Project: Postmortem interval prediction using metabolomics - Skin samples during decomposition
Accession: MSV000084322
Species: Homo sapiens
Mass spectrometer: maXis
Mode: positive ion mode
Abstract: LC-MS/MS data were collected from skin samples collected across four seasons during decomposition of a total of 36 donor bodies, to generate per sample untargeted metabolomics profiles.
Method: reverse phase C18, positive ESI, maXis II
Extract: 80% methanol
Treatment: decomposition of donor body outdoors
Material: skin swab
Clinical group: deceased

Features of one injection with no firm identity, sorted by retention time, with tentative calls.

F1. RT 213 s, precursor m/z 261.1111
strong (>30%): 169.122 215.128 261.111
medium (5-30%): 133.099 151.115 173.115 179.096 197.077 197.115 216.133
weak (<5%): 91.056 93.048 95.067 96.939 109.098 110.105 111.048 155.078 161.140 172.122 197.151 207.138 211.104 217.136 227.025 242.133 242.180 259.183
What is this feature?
Tentative composition C13H18NaO4+. Another ion of the same compound would help confirm this.

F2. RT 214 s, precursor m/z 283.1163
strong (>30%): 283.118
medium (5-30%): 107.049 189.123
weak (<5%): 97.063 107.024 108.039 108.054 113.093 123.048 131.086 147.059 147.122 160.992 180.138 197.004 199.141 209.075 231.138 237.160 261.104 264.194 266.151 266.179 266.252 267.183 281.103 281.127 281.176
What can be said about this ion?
Tentative composition C12H20NaO6+. Another ion of the same compound would help confirm this.

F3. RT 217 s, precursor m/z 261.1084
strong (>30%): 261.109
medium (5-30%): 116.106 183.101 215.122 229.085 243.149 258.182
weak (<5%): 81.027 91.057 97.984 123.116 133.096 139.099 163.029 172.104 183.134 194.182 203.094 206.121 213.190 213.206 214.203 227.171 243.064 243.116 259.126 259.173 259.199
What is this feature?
Tentative composition C13H18NaO4+. Another ion of the same compound would help confirm this.

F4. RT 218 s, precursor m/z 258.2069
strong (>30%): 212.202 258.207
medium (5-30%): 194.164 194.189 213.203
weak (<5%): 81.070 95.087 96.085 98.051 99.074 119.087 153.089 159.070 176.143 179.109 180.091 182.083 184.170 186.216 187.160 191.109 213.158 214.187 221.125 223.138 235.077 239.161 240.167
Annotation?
Ion C14H28NO3+, likely [M+H]+ of C14H27NO3; structure open. Class: Carboxylic acids and derivatives. Estimated probability 0.82.
Assigned peaks: 194.189 C13H24N+ loss of CH2O2 + H2O; 212.202 C13H26NO+ loss of CH2O2; 258.207 precursor

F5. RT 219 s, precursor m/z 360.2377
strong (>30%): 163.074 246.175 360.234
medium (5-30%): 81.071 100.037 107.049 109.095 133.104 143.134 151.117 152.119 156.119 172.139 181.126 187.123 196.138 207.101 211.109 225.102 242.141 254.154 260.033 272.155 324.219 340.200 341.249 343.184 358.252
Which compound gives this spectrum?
Tentative composition C18H34NO6+. This spectrum alone may not be enough to confirm it.

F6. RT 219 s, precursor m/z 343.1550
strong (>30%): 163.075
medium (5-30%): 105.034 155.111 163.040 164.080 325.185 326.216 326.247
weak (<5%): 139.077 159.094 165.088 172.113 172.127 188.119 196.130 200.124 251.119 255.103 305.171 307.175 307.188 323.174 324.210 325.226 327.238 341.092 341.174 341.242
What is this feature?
Likely Di(propylene glycol) dibenzoate, CC(COCC(C)OC(=O)c1ccccc1)OC(=O)c1ccccc1 or a close isomer (C20H22O5, [M+H]+). Estimated probability 0.75.
Assigned peaks: 105.034 C7H5O+; 163.040 C9H7O3+ loss of C11H16O2; 163.075 C10H11O2+ loss of C10H12O3
Ranked candidates for C20H22O5 [M+H]+: 0.43 Di(propylene glycol) dibenzoate, CC(COCC(C)OC(=O)c1ccccc1)OC(=O)c1ccccc1; 0.03 2-(2-benzoyloxypropoxy)propyl benzoate, CC(COC(=O)c1ccccc1)OCC(C)OC(=O)c1ccccc1; 0.54 other

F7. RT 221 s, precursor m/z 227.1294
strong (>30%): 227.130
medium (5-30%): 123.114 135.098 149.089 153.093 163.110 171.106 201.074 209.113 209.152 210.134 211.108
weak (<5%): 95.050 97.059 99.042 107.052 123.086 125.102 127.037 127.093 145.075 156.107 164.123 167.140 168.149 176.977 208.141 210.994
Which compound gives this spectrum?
Tentative composition C12H19O4+. This scan alone may not settle the call.

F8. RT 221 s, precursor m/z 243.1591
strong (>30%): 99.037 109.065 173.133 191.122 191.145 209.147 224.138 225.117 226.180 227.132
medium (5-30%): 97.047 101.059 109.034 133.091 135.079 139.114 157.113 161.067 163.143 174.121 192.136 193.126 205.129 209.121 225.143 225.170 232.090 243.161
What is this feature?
Tentative composition C13H23O4+. This scan alone may not settle the call. Much of the strong signal is not assigned to this ion.

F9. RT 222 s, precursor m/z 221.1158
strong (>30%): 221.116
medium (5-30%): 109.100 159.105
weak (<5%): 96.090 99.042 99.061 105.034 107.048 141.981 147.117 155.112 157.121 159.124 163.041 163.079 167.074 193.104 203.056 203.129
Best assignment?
The ion is C13H17O3+. This scan alone may not settle the call.

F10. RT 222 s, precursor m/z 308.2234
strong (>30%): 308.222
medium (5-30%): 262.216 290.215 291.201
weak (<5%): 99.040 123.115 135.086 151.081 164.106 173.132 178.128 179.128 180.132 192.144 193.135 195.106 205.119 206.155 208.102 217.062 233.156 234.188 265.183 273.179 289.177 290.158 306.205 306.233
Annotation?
Tentative composition C18H30NO3+. Estimated probability 0.58.
Assigned peaks: 164.106 C10H14NO+ loss of C8H16O2; 173.132 C13H17+ loss of C5H13NO3; 206.155 C13H20NO+ loss of C5H10O2; 233.156 C15H21O2+ loss of C3H9NO; 234.188 C15H24NO+ loss of C3H6O2; 262.216 C17H28NO+ loss of CH2O2; 290.215 C18H28NO2+ loss of H2O; 308.222 precursor
Ranked candidates for C18H29NO3 [M+H]+: 0.18 O=C(O)CC1(CN2CC3(CCCCC3)CC2=O)CCCCC1; 0.82 other

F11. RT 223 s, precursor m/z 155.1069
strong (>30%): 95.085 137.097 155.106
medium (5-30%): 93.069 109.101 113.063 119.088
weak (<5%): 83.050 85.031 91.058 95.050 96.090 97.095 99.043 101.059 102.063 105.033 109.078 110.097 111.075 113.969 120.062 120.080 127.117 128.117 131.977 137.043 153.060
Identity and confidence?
Ion C9H15O2+, likely [M+H]+ of C9H14O2; structure open. Class: Lactones. This scan alone may not settle the call. Estimated probability 0.92.
Assigned peaks: 83.050 C5H7O+ loss of C4H8O; 93.069 C7H9+ loss of C2H6O2; 95.050 C6H7O+ loss of C3H8O; 95.085 C7H11+ loss of C2H4O2; 99.043 C5H7O2+ loss of C4H8; 101.059 C5H9O2+ loss of C4H6; 109.101 C8H13+ loss of CH2O2; 137.097 C9H13O+ loss of H2O; 155.106 precursor
Ranked candidates for C9H14O2 [M+H]+: 0.30 Octahydrocoumarin, trans-(-)-, O=C1CCC2CCCCC2O1; 0.16 5-pent-1-enyloxolan-2-one, CCCC=CC1CCC(=O)O1; 0.04 5-(3-methylbut-1-enyl)oxolan-2-one, CC(C)C=CC1CCC(=O)O1; 0.03 5-(2,2-dimethylcyclopropyl)oxolan-2-one, CC1(C)CC1C1CCC(=O)O1; 0.47 other

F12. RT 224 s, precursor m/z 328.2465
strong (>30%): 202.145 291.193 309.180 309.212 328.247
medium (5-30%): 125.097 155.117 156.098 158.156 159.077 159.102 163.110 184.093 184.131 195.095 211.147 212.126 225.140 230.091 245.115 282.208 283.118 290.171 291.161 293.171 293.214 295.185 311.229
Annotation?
Tentative composition C18H34NO4+. This scan alone may not settle the call. Much of the strong signal is not assigned to this ion.

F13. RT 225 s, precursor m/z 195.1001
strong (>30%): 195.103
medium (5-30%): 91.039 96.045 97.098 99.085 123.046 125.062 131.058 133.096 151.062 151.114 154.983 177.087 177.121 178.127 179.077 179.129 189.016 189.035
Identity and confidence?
Tentative composition C11H15O3+. This scan alone may not settle the call.

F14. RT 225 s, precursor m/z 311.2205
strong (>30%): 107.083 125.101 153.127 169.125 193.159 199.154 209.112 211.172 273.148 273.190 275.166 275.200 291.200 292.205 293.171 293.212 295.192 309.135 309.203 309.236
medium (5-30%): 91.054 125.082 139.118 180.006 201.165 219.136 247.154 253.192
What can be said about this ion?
Tentative composition C18H31O4+. Much of the strong signal is not assigned to this ion.

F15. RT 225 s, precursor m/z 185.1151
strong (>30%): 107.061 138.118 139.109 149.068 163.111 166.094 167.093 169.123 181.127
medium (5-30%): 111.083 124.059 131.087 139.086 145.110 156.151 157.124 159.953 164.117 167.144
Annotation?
Tentative composition C10H17O3+. This scan alone may not settle the call. Much of the strong signal is not assigned to this ion.
